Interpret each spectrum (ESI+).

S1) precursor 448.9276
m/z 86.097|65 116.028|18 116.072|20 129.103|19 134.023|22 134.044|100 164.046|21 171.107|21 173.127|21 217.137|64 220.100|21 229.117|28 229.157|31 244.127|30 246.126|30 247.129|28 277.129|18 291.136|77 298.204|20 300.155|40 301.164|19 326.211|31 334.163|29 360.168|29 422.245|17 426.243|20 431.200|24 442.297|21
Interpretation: Small ions: 116.072 C5H10NO2+, 86.097 C5H12N+. Commonly read as 86.097 (leucine or isoleucine immonium), though other structures fit. No formula scored well. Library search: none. Observed at 4.3 min.

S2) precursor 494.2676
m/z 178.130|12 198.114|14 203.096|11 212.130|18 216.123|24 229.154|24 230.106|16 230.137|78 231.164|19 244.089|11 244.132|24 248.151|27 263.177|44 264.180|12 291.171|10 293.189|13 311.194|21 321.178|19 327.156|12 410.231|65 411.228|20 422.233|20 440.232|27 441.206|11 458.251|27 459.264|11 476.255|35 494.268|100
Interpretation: Neutral losses: H2O to 476.255, 2 H2O to 458.251. Tentative formulas, best first: C25H40N3O5S+ 0.26; C21H40N3O10+ 0.09. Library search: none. Observed at 1.3 min.

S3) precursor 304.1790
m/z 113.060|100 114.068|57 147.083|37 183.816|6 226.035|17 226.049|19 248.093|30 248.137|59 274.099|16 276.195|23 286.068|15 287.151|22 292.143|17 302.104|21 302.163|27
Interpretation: Neutral losses: NH3 to 287.151. No formula scored well. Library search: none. Observed at 4.6 min.

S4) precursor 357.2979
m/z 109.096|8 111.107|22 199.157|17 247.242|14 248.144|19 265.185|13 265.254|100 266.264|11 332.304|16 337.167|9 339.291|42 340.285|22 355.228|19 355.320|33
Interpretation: The ion is C21H41O4+. Observed at 7.5 min.

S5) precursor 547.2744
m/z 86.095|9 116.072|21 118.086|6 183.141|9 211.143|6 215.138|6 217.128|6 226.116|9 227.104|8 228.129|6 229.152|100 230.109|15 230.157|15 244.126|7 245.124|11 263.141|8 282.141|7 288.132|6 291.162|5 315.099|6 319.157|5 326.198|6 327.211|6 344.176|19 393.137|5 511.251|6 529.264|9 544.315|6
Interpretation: Small ions: 118.086 C5H12NO2+, 116.072 C5H10NO2+, 86.095 C5H12N+. No formula scored well. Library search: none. Observed at 3.6 min.

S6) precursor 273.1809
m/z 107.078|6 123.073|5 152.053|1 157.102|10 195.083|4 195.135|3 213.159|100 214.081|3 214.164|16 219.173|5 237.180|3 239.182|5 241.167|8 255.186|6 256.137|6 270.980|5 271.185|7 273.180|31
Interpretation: Neutral losses: C2H4O2 to 213.159. Tentative formulas, best first: C13H25N2O4+ 0.18. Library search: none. Observed at 4.9 min.

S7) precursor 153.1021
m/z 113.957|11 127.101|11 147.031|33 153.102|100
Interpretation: Tentative composition C8H13N2O+. Observed at 4.7 min.

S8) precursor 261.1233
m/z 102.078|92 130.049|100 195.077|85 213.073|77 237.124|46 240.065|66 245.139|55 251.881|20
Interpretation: Tentative formulas, best first: C14H17N2O3+ 0.51. If right, neutral C14H16N2O3, [M+H]+. Under C14H17N2O3+: fragment formulas: 195.077 C9H11N2O3+, 130.049 C5H8NO3+. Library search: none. Observed at 5.3 min.

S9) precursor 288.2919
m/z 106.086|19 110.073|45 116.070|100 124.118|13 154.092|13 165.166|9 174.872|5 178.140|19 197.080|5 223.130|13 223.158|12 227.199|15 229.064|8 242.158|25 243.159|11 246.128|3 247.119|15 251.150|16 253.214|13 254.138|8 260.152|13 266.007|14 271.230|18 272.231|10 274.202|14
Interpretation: Small ions: 106.086 C4H12NO2+. No formula scored well. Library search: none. Observed at 4.9 min.

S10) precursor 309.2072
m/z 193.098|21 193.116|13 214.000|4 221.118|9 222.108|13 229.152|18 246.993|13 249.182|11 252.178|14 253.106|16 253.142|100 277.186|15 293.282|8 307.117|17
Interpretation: Tentative composition C18H29O4+. This spectrum alone may not be enough to confirm it. Observed at 6.3 min.

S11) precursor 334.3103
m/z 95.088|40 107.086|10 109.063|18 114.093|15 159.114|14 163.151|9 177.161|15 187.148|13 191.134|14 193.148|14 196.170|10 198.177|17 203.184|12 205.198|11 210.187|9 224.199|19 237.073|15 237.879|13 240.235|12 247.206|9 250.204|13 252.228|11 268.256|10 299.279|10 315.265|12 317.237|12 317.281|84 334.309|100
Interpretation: Tentative composition C22H40NO+. Observed at 7.6 min.

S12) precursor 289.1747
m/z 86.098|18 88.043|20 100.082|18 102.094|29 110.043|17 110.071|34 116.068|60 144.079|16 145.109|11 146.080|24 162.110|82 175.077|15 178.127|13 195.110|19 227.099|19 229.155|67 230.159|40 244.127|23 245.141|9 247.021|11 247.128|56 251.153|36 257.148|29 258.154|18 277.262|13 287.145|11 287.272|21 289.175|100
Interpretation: Neutral losses: CH4O to 257.148, C3H6 to 247.128, C2H4O2 to 229.155, C8H13NO5 to 86.098. Small ions: 146.080 C6H12NO3+. No formula scored well. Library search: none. Observed at 4.5 min.

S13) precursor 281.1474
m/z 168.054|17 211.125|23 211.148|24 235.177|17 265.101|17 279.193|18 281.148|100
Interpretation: The ion is C12H22N2NaO4+. Another ion of the same compound would help confirm this. Observed at 4.2 min.

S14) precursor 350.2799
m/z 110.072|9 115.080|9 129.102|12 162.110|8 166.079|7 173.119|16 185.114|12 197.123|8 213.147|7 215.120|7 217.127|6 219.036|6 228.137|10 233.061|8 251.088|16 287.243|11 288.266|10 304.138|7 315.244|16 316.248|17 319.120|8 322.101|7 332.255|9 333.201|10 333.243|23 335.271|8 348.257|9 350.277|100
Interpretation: Neutral losses: H2O + NH3 to 315.244. Tentative formulas, best first: C20H36N3O2+ 0.09. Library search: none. Observed at 4.6 min.

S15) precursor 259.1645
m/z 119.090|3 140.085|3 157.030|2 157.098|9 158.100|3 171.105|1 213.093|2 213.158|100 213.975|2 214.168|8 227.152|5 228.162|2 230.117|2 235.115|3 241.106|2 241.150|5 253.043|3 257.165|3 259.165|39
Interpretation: Neutral losses: CH2O2 to 213.158. Tentative formulas, best first: C12H23N2O4+ 0.50. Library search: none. Observed at 4.3 min.

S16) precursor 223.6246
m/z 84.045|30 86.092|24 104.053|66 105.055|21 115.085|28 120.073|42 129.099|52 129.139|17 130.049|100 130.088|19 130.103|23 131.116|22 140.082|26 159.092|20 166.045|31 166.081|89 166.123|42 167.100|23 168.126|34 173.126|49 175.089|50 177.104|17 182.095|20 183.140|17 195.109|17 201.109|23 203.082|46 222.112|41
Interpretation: No formula scored well. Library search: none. Observed at 1.2 min.

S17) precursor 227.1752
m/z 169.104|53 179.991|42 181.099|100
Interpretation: Tentative composition C12H23N2O2+. This scan alone may not settle the call. Some main peaks are unassigned, so the spectrum may be mixed. Observed at 6.4 min.

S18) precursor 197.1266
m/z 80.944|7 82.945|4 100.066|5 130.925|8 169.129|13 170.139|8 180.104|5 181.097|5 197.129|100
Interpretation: The ion is C10H17N2O2+. This scan alone may not settle the call. Observed at 9.9 min.

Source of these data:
Organism or sample type: Staphylococcus hominis
Acquired on: maXis
This injection: extract: methanol; medium: Tryptic Soy Broth; setting: healthy human skin isolate; material: bacterial culture supernatant extract
Data set: Staphylococcus healthy skin isolates
Repository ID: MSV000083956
